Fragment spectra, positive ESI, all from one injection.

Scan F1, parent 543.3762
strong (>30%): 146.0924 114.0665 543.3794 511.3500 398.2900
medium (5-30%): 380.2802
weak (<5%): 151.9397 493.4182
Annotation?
Precursor loses CH4O to 511.3500. Low-mass fragments fit 146.0924 C5H12N3O2+. Ranked ion formulas (unconfirmed): C27H51N4O7+ (score 0.26, explains 86%). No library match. Eluted at 369 s.

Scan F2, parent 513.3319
strong (>30%): 513.3331 [C30H45N2O5+ precursor]
medium (5-30%): 348.2892 [C22H38NO2+ (loss of C8H7NO3)] 495.3221 [C30H43N2O4+ (loss of H2O)] 297.1960 [C19H25N2O+] 295.2268 [C18H31O3+] 95.0860 [C7H11+] 200.0947 [C12H12N2O+•] 81.0704 [C6H9+]
weak (<5%): 70.0658 [C4H8N+] 67.0551 [C5H7+] 279.2317 [C18H31O2+] 86.0605 [C4H8NO+] 451.3322 [C29H43N2O2+ (loss of CH2O3)] 122.0968 [C8H12N+] 259.2056 [C18H27O+] 109.1018 [C8H13+] 108.0810 [C7H10N+] 146.0233 505.1790 256.2071 [C18H26N+] 137.1333 [C10H17+] 454.7032
Which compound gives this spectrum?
Tentative composition C30H45N2O5+. Eluted at 369 s.

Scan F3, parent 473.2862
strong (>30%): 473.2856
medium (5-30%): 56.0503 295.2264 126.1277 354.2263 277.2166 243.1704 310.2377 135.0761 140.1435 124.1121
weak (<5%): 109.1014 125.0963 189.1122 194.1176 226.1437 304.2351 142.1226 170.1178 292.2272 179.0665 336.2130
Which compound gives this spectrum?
Ranked ion formulas (unconfirmed): C23H41N2O8+ (score 0.65, explains 100%). If right, neutral C23H40N2O8, [M+H]+. If C23H41N2O8+: assigned ions: 354.2263 C19H32NO5+, 310.2377 C18H32NO3+, 295.2264 C18H31O3+, 292.2272 C18H30NO2+, 277.2166 C18H29O2+, 243.1704 C12H23N2O3+, 226.1437 C12H20NO3+, 194.1176 C11H16NO2+, 189.1122 C9H17O4+, 179.0665 C5H11N2O5+, 170.1178 C9H16NO2+, 142.1226 C8H16NO+, 140.1435 C9H18N+, 135.0761 C4H11N2O3+, 126.1277 C8H16N+, 125.0963 C8H13O+, 124.1121 C8H14N+, 109.1014 C8H13+, 56.0503 C3H6N+. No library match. Eluted at 369 s.

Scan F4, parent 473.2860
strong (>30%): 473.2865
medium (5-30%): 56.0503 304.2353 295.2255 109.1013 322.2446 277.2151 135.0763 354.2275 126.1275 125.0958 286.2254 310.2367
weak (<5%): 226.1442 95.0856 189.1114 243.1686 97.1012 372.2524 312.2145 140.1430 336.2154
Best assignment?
Low-mass fragments fit 140.1430 C9H18N+, 126.1275 C8H16N+, 109.1013 C8H13+, 97.1012 C7H13+, 95.0856 C7H11+, 56.0503 C3H6N+. Ranked ion formulas (unconfirmed): C23H41N2O8+ (score 0.29, explains 87%). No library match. Eluted at 370 s.

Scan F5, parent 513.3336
strong (>30%): 513.3334 [C30H45N2O5+ precursor]
medium (5-30%): 348.2905 [C22H38NO2+ (loss of C8H7NO3)] 495.3219 [C30H43N2O4+ (loss of H2O)] 297.1972 [C19H25N2O+] 200.0950 [C12H12N2O+•] 81.0704 [C6H9+]
weak (<5%): 369.2164 [C22H29N2O3+ (loss of C8H16O2)] 70.0658 [C4H8N+] 336.9983 295.2273 [C18H31O3+] 95.0859 [C7H11+] 336.9590 279.2327 [C18H31O2+] 146.0228 183.0765 [C8H11N2O3+] 248.9633 337.0327 421.2520 218.0439 [C11H8NO4+] 484.1329 477.3067 67.0551 [C5H7+]
Which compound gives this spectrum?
Tentative composition C30H45N2O5+. Eluted at 370 s.

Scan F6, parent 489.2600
strong (>30%): 166.0863 [C9H12NO2+] 120.0809 [C8H10N+] 186.0913 [C12H12NO+] 232.0967 [C13H14NO3+] 295.1290 [C14H19N2O5+ (loss of C12H18O2)] 277.1179 [C14H17N2O4+] 195.1382 [C12H19O2+]
medium (5-30%): 130.0498 [C5H8NO3+] 84.0450 [C4H6NO+] 102.0554 [C4H8NO2+] 489.2669 324.1803 [C17H26NO5+ (loss of C9H11NO2)] 149.1324 [C11H17+] 212.1643 [C12H22NO2+] 213.1484 [C12H21O3+] 278.1022 [C14H16NO5+] 296.1856 [C16H26NO4+ (loss of C10H11NO3)] 231.1130 [C13H15N2O2+] 443.2534 [C25H35N2O5+ (loss of CH2O2)] 425.2431 [C25H33N2O4+ (loss of CH2O2 + H2O)] 135.1167 [C10H15+] 93.0703 [C7H9+]
Which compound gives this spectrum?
Ion C26H37N2O7+, likely [M+H]+ of C26H36N2O7; structure open. Eluted at 371 s.

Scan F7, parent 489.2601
strong (>30%): 166.0863 [C9H12NO2+] 120.0810 [C8H10N+] 186.0914 [C12H12NO+] 232.0967 [C13H14NO3+] 295.1289 [C14H19N2O5+ (loss of C12H18O2)] 277.1183 [C14H17N2O4+]
medium (5-30%): 195.1381 [C12H19O2+] 130.0498 [C5H8NO3+] 102.0554 [C4H8NO2+] 84.0449 [C4H6NO+] 149.1324 [C11H17+] 324.1808 [C17H26NO5+ (loss of C9H11NO2)] 489.2630 [C26H37N2O7+ precursor] 296.1845 [C16H26NO4+ (loss of C10H11NO3)] 278.1019 [C14H16NO5+] 212.1647 [C12H22NO2+] 213.1484 [C12H21O3+] 177.1277 [C12H17O+] 81.0704 [C6H9+] 133.1013 [C10H13+] 231.1122 [C13H15N2O2+] 135.1169 [C10H15+]
Which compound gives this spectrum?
Ion C26H37N2O7+, likely [M+H]+ of C26H36N2O7; structure open. Eluted at 373 s.

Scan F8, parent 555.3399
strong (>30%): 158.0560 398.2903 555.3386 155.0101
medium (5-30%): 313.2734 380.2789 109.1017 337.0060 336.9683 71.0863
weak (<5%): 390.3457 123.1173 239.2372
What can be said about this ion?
Low-mass fragments fit 109.1017 C8H13+, 71.0863 C5H11+. Formula: undetermined. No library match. Eluted at 373 s.

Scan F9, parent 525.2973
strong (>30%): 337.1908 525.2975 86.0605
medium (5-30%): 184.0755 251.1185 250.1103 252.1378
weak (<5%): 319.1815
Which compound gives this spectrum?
Low-mass fragments fit 86.0605 C4H8NO+. Ranked ion formulas (unconfirmed): C30H41N2O6+ (score 0.17, explains 92%). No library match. Eluted at 377 s.

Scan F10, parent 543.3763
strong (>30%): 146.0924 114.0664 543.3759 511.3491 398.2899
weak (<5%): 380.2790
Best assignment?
Precursor loses CH4O to 511.3491. Low-mass fragments fit 146.0924 C5H12N3O2+. Ranked ion formulas (unconfirmed): C27H51N4O7+ (score 0.12, explains 100%). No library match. Eluted at 377 s.

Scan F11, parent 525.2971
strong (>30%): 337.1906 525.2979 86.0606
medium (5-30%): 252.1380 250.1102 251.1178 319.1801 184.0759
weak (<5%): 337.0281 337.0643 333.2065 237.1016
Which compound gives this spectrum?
Low-mass fragments fit 86.0606 C4H8NO+. Ranked ion formulas (unconfirmed): C30H41N2O6+ (score 0.16, explains 83%). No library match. Eluted at 378 s.

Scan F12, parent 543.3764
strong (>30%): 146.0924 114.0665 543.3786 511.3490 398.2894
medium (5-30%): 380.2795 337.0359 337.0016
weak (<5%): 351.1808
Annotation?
Precursor loses CH4O to 511.3490. Low-mass fragments fit 146.0924 C5H12N3O2+. Formula: undetermined. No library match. Eluted at 379 s.

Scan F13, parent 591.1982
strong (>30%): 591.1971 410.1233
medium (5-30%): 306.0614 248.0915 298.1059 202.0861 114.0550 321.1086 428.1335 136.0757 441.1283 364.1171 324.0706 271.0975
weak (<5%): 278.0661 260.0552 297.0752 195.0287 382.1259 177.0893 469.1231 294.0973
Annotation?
Low-mass fragments fit 114.0550 C5H8NO2+. Formula: undetermined. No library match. Eluted at 381 s.

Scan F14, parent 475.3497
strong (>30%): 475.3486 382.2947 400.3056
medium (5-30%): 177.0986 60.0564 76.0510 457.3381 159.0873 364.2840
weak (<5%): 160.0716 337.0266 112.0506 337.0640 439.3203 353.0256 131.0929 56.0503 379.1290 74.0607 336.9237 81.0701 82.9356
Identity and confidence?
Precursor loses H2O to 457.3381. Low-mass fragments fit 112.0506 C4H6N3O+, 74.0607 C3H8NO+, 56.0503 C3H6N+. Ranked ion formulas (unconfirmed): C23H47N4O6+ (score 0.34, explains 81%). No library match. Eluted at 381 s.

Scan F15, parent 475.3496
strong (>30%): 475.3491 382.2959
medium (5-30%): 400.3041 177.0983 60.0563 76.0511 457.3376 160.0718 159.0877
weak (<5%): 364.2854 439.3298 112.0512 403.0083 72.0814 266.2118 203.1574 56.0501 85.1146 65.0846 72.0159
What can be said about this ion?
Low-mass fragments fit 72.0814 C4H10N+, 56.0501 C3H6N+. Ranked ion formulas (unconfirmed): C23H47N4O6+ (score 0.35, explains 85%). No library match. Eluted at 383 s.

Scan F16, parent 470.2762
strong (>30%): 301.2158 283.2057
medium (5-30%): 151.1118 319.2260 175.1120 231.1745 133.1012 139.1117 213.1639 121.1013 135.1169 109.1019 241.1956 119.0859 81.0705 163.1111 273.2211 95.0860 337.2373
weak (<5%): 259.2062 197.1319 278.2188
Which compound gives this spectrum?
Low-mass fragments fit 135.1169 C10H15+, 133.1012 C10H13+, 121.1013 C9H13+, 119.0859 C9H11+, 109.1019 C8H13+, 95.0860 C7H11+, 81.0705 C6H9+. Ranked ion formulas (unconfirmed): C24H40NO8+ (score 0.38, explains 91%). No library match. Eluted at 383 s.

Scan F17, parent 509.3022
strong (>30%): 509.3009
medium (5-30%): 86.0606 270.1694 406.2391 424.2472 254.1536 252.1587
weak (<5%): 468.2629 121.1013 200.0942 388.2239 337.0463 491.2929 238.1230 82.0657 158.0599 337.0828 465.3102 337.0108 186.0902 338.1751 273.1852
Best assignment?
Precursor loses H2O to 491.2929. Low-mass fragments fit 121.1013 C9H13+, 86.0606 C4H8NO+, 82.0657 C5H8N+. Ranked ion formulas (unconfirmed): C30H41N2O5+ (score 0.34, explains 88%). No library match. Eluted at 383 s.

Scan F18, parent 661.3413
strong (>30%): 499.2878 [C24H44NaO9+ (loss of C6H10O5)] 661.3405 [C30H54NaO14+ precursor]
medium (5-30%): 481.2784 [C24H42NaO8+ (loss of C6H12O6)] 337.0382 [C9H14NaO12+] 337.0016 [C8H10NaO13+] 82.9254 302.9919
weak (<5%): 158.1834 216.9646
Annotation?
Tentative composition C30H54NaO14+. A better scan would help confirm this. Eluted at 384 s.

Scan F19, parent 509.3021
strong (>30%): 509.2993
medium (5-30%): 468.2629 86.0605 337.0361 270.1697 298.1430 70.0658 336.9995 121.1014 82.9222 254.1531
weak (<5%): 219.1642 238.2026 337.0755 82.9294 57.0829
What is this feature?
Low-mass fragments fit 121.1014 C9H13+, 86.0605 C4H8NO+, 70.0658 C4H8N+. Often a marker: 70.0658 (proline immonium); isomers are possible. Formula: undetermined. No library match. Eluted at 385 s.

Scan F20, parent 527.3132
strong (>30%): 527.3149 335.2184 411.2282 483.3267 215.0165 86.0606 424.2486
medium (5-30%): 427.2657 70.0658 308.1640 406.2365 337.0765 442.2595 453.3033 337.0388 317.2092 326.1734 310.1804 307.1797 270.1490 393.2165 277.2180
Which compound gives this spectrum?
Low-mass fragments fit 86.0606 C4H8NO+, 70.0658 C4H8N+. Often a marker: 70.0658 (proline immonium); isomers are possible. Formula: undetermined. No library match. Eluted at 388 s.

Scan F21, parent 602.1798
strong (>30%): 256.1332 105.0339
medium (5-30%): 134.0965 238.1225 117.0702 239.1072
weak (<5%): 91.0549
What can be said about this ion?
Low-mass fragments fit 134.0965 C9H12N+, 117.0702 C9H9+. Formula: undetermined. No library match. Eluted at 388 s.

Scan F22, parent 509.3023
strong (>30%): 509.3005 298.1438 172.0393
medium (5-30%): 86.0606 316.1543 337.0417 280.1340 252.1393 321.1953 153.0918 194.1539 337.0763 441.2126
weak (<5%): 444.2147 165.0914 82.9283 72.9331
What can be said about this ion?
Low-mass fragments fit 153.0918 C9H13O2+, 86.0606 C4H8NO+. Ranked ion formulas (unconfirmed): C30H41N2O5+ (score 0.12, explains 74%). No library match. Eluted at 388 s.

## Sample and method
Species: Indigofera suffruticosa
Instrument: Orbitrap Fusion
Study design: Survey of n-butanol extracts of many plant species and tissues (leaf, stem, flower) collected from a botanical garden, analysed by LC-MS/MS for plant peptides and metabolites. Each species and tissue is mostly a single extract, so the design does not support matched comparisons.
Setting: botanical garden, adult live plants
Title: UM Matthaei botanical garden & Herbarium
Tags: Plant peptides
